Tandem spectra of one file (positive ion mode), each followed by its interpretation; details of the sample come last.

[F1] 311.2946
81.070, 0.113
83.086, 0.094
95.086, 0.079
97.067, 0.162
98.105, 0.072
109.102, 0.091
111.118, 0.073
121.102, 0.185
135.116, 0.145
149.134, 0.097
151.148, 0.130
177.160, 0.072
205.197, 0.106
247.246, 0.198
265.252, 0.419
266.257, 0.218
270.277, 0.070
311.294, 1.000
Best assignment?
C20H39O2+; most likely C20H38O2 as [M+H]+. No structure assigned. Observed at 12.2 min.

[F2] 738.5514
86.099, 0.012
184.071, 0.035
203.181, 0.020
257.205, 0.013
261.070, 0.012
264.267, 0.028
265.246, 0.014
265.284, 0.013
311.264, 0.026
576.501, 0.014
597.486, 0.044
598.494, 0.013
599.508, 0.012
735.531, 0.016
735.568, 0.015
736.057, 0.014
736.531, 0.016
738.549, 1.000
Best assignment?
Precursor loses C6H10O5 to 576.501. No formula scored well. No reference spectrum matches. Observed at 12.3 min.

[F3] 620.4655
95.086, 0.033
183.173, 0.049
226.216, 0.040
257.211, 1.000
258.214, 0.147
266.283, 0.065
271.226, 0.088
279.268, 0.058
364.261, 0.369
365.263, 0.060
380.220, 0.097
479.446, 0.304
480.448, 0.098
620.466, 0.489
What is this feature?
Tentatively the lipid PE O-28:1 (C33H66NO7P, [M+H]+). Confidence 0.56. Observed at 12.2 min.
Annotated peaks: 620.466 C33H67NO7P+ (precursor); 479.446 C31H59O3+ loss of C2H8NO4P; 380.220 C17H35NO6P+; 364.261 C18H39NO4P+; 279.268 C19H35O+; 257.211 C15H29O3+

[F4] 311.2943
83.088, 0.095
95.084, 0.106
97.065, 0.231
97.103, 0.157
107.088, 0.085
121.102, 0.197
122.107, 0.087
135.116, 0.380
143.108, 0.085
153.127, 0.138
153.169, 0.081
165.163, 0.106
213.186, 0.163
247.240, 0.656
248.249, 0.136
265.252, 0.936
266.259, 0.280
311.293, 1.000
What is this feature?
C20H39O2+; most likely C20H38O2 as [M+H]+. No structure assigned. Observed at 12.3 min.

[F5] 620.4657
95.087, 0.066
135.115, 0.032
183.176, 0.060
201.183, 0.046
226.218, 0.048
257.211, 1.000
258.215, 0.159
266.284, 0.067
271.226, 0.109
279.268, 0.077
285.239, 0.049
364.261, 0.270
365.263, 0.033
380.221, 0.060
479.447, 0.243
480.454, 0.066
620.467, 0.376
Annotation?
Tentatively the lipid PE O-28:1 (C33H66NO7P, [M+H]+). Confidence 0.56. Observed at 12.3 min.
Annotated peaks: 620.467 C33H67NO7P+ (precursor); 479.447 C31H59O3+ loss of C2H8NO4P; 380.221 C17H35NO6P+; 364.261 C18H39NO4P+; 279.268 C19H35O+; 271.226 C16H31O3+; 266.284 C18H36N+; 257.211 C15H29O3+; 226.218 C14H28NO+; 183.176 C12H23O+

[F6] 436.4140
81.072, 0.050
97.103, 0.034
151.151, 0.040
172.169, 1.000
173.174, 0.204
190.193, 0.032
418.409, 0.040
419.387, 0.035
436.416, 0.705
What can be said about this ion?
Ranked ion formulas (unconfirmed): C28H54NO2+ 0.68. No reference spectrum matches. Observed at 12.3 min.

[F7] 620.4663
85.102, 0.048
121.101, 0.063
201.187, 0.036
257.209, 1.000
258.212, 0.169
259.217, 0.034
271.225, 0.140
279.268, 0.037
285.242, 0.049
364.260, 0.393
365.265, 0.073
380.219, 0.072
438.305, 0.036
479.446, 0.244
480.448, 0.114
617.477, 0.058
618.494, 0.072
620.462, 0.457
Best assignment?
Ion formula C33H67NO7P+; adduct and structure open. This scan alone may not settle the call. Observed at 12.2 min.

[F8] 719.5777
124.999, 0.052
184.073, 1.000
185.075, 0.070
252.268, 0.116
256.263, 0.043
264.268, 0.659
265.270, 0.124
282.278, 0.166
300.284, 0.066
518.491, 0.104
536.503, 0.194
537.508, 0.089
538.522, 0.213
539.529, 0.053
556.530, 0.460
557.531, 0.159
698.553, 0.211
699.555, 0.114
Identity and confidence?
Tentatively the lipid PC O-32:1 (C40H80NO7P, [M+H]+). The selected precursor is its M+1 isotope peak. Confidence 0.56. Observed at 12.2 min.

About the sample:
Organism or sample type: Mus musculus
MS platform: maXis
Preparation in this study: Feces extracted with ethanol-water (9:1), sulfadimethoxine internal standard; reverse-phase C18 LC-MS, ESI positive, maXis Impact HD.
Time: 5 months
Method: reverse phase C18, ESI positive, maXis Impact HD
Extract: ethanol-water (9:1)
Treatment: high-fat diet
Health: NASH driven HCC, TGFbrko
Antibiotics: none
Material: feces
Strain: FVB
Title: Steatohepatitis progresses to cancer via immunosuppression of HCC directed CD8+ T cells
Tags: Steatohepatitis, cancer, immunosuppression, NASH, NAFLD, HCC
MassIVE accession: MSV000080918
